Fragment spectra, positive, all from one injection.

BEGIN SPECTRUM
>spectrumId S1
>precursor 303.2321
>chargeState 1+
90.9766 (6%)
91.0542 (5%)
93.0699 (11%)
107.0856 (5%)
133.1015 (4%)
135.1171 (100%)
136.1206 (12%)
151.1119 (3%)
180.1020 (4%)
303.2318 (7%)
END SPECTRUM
Likely formula C20H30O2 ([M+H]+, ion C20H31O2+). Estimated probability 0.76. Eluted at 5.1 min.
Ranked candidates for C20H30O2 [M+H]+: 2-(2-adamantylperoxy)adamantane, C1C2CC3CC1CC(C2)C3OOC1C2CC3CC(C2)CC1C3: 0.07; 5-(4-hydroxy-1-adamantyl)adamantan-2-ol, OC1C2CC3CC1CC(C14CC5CC(C1)C(O)C(C5)C4)(C3)C2: 0.06; 1-(1-adamantylperoxy)adamantane, C1C2CC3CC1CC(OOC14CC5CC(CC(C5)C1)C4)(C2)C3: 0.05; other: 0.82
Fragment ions: 91.0542: C7H7+; 93.0699: C7H9+; 107.0856: C8H11+; 135.1171: C10H15+; 303.2318: C20H31O2+ precursor

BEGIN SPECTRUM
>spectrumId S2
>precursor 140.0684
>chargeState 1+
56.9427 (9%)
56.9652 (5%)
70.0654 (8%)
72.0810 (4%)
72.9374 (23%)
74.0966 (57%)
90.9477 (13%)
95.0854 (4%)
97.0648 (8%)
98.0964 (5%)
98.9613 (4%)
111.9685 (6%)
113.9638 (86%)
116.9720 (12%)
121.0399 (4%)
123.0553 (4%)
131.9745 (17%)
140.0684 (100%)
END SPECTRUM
Small ions: 70.0654 C4H8N+. Formula: undetermined. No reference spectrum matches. Eluted at 5.1 min.

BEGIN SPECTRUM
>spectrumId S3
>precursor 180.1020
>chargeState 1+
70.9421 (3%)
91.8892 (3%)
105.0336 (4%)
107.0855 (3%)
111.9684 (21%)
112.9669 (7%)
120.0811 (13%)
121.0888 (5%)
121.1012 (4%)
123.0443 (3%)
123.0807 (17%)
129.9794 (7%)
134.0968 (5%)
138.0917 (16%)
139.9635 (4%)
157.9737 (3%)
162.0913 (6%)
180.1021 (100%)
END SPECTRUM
Composition C10H14NO2+; not identified further. Estimated probability 1.00. Eluted at 4.2 min.
Ranked candidates for C10H13NO2 [M+H]+: XMC, CNC(=O)Oc1cc(C)cc(C)c1: 0.30; (2,6-dimethylphenyl) 2-aminoacetate, Cc1cccc(C)c1OC(=O)CN: 0.10; Xylylcarb, CNC(=O)Oc1ccc(C)c(C)c1: 0.05; other: 0.55
Fragment ions: 105.0336: C7H5O+; 107.0855: C8H11+; 120.0811: C8H10N+; 121.0888: C8H11N+•; 121.1012: C9H13+; 123.0443: C7H7O2+; 123.0807: C8H11O+; 134.0968: C9H12N+; 138.0917: C8H12NO+; 162.0913: C10H12NO+; 180.1021: C10H14NO2+ precursor

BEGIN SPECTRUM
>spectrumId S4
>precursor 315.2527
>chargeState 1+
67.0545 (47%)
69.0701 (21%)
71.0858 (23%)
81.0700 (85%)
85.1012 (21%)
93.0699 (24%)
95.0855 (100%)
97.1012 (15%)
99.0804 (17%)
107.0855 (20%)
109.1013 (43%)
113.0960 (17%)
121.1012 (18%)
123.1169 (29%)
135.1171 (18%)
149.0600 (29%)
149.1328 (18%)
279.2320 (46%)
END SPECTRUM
Likely formula C18H34O4 ([M+H]+, ion C18H35O4+). Class: Fatty Acyls. Estimated probability 0.91. Eluted at 4.8 min.
Fragment ions: 67.0545: C5H7+; 69.0701: C5H9+; 71.0858: C5H11+; 81.0700: C6H9+; 85.1012: C6H13+; 93.0699: C7H9+; 95.0855: C7H11+; 97.1012: C7H13+; 99.0804: C6H11O+; 107.0855: C8H11+; 109.1013: C8H13+; 113.0960: C7H13O+; 121.1012: C9H13+; 123.1169: C9H15+; 135.1171: C10H15+; 149.1328: C11H17+; 279.2320: C18H31O2+

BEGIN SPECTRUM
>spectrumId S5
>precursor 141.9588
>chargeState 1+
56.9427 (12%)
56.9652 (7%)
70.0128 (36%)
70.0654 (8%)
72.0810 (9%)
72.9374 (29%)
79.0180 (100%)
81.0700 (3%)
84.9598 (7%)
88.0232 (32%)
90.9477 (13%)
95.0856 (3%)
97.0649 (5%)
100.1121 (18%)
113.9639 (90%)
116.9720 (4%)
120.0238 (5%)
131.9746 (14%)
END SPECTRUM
Probably not a sample metabolite as such: iron adduct ion, FeC3H4NO2+. Estimated probability 0.97. Eluted at 5.2 min.

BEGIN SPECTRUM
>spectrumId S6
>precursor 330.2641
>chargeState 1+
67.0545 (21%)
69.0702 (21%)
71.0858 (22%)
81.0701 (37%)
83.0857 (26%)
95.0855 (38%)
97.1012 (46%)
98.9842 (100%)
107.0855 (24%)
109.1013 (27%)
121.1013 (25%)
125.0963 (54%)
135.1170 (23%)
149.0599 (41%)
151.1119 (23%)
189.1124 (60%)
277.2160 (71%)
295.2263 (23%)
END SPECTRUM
Likely formula C18H32O4 ([M+NH4]+, ion C18H36NO4+). Estimated probability 0.95. Eluted at 4.6 min.
Fragment ions: 67.0545: C5H7+; 69.0702: C5H9+; 71.0858: C5H11+; 81.0701: C6H9+; 83.0857: C6H11+; 95.0855: C7H11+; 97.1012: C7H13+; 107.0855: C8H11+; 109.1013: C8H13+; 121.1013: C9H13+; 125.0963: C8H13O+; 135.1170: C10H15+; 149.0599: C9H9O2+; 151.1119: C10H15O+; 189.1124: C9H17O4+; 277.2160: C18H29O2+; 295.2263: C18H31O3+

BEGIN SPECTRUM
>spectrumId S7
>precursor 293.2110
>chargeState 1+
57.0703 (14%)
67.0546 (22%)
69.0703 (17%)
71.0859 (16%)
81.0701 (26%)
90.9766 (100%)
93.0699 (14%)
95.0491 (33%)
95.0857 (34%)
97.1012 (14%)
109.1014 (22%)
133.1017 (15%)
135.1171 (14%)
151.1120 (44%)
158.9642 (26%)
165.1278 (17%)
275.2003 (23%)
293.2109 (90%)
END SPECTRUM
Composition C18H29O3+; not identified further. Estimated probability 1.00. Eluted at 5.2 min.
Fragment ions: 57.0703: C4H9+; 67.0546: C5H7+; 69.0703: C5H9+; 71.0859: C5H11+; 81.0701: C6H9+; 93.0699: C7H9+; 95.0491: C6H7O+; 95.0857: C7H11+; 97.1012: C7H13+; 109.1014: C8H13+; 133.1017: C10H13+; 135.1171: C10H15+; 151.1120: C10H15O+; 165.1278: C11H17O+; 275.2003: C18H27O2+; 293.2109: C18H29O3+ precursor

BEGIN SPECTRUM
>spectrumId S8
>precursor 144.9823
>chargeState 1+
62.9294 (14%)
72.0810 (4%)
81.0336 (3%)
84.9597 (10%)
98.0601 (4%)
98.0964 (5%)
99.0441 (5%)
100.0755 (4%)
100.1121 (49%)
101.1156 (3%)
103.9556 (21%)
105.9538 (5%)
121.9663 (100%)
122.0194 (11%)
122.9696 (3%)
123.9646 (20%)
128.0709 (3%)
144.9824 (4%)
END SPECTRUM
Likely inorganic or metal-containing ion. A better scan would help confirm this. Estimated probability 0.78. Eluted at 5.1 min.

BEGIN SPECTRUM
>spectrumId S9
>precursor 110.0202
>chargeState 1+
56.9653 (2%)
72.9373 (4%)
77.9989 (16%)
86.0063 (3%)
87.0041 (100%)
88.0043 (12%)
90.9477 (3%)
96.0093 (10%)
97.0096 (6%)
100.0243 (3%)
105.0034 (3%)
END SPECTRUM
Probably not a sample metabolite as such: magnesium adduct ion, MgC2H4N3O+. A better scan would help confirm this. Estimated probability 0.89. Eluted at 4.9 min.

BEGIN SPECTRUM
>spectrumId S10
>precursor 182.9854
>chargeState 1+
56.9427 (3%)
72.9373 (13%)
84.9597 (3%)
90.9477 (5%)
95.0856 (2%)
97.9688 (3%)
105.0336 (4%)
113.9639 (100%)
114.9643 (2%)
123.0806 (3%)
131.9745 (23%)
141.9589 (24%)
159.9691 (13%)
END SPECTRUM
Likely inorganic or metal-containing ion. Estimated probability 0.80. Eluted at 4.9 min.

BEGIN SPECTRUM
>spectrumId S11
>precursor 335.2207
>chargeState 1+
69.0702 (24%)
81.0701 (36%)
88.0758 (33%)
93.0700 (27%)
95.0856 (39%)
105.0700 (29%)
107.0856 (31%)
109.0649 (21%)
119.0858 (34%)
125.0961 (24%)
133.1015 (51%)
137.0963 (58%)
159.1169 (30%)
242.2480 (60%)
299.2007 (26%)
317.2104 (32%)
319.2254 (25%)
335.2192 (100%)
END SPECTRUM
Tentative composition C20H31O4+. This spectrum alone may not be enough to confirm it. Estimated probability 0.57. Eluted at 4.2 min.
Fragment ions: 69.0702: C5H9+; 81.0701: C6H9+; 93.0700: C7H9+; 95.0856: C7H11+; 105.0700: C8H9+; 107.0856: C8H11+; 109.0649: C7H9O+; 119.0858: C9H11+; 125.0961: C8H13O+; 133.1015: C10H13+; 137.0963: C9H13O+; 159.1169: C12H15+; 299.2007: C20H27O2+; 317.2104: C20H29O3+; 335.2192: C20H31O4+ precursor

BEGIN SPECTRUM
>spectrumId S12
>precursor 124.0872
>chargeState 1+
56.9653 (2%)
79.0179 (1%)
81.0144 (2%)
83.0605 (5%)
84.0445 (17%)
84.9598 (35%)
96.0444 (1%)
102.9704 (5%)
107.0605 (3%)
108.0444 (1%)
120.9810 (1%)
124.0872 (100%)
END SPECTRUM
Tentative composition C6H10N3+. This spectrum alone may not be enough to confirm it. Eluted at 5.3 min.

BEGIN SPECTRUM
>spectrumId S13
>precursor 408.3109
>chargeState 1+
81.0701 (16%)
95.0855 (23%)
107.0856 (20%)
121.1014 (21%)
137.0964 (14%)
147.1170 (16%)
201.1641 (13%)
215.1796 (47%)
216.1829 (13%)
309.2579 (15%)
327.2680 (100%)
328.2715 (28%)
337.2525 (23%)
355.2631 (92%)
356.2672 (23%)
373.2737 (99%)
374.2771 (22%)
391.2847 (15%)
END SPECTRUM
[M+NH4]+ of C24H38O4; best candidate, uncertain: 12-Ketolithocholic acid, CC(CCC(=O)O)C1CCC2C3CCC4CC(O)CCC4(C)C3CC(=O)C12C. Class: Steroids and steroid derivatives. Estimated probability 0.54. Eluted at 4.4 min.
Ranked candidates for C24H38O4 [M+NH4]+: 12-Ketolithocholic acid, CC(CCC(=O)O)C1CCC2C3CCC4CC(O)CCC4(C)C3CC(=O)C12C: 0.54; 7beta-Hydroxy-12-oxo-5beta-cholan-24-oic Acid, CC(CCC(=O)O)C1CCC2C3C(O)CC4CCCCC4(C)C3CC(=O)C12C: 0.07; 3a,7k-chenodeoxy-cholic-acid, CC(CCC(=O)O)C1CCC2C3C(=O)CC4CC(O)CCC4(C)C3CCC12C: 0.06; other: 0.33
Fragment ions: 81.0701: C6H9+; 95.0855: C7H11+; 107.0856: C8H11+; 121.1014: C9H13+; 137.0964: C9H13O+; 147.1170: C11H15+; 201.1641: C15H21+; 215.1796: C16H23+; 309.2579: C23H33+; 327.2680: C23H35O+; 337.2525: C24H33O+; 355.2631: C24H35O2+; 373.2737: C24H37O3+; 391.2847: C24H39O4+

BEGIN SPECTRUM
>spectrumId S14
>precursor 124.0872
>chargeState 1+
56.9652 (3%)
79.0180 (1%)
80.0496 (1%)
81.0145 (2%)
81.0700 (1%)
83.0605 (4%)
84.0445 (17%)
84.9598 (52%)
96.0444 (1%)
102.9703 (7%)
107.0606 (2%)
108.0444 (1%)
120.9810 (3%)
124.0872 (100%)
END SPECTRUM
Tentative composition C6H10N3+. This spectrum alone may not be enough to confirm it. Eluted at 4.9 min.

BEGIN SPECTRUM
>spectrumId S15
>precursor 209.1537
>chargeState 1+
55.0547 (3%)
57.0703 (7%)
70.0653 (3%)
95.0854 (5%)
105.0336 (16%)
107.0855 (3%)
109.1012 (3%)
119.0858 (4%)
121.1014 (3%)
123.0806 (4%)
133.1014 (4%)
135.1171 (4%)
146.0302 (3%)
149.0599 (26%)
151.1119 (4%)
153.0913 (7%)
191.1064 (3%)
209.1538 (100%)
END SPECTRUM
Neutral losses: C4H8 to 153.0913. Small ions: 153.0913 C9H13O2+, 151.1119 C10H15O+, 135.1171 C10H15+, 133.1014 C10H13+, 123.0806 C8H11O+, 121.1014 C9H13+, 119.0858 C9H11+, 109.1012 C8H13+, 107.0855 C8H11+, 95.0854 C7H11+, 57.0703 C4H9+, 55.0547 C4H7+. Formula: undetermined. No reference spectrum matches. Eluted at 4.7 min.

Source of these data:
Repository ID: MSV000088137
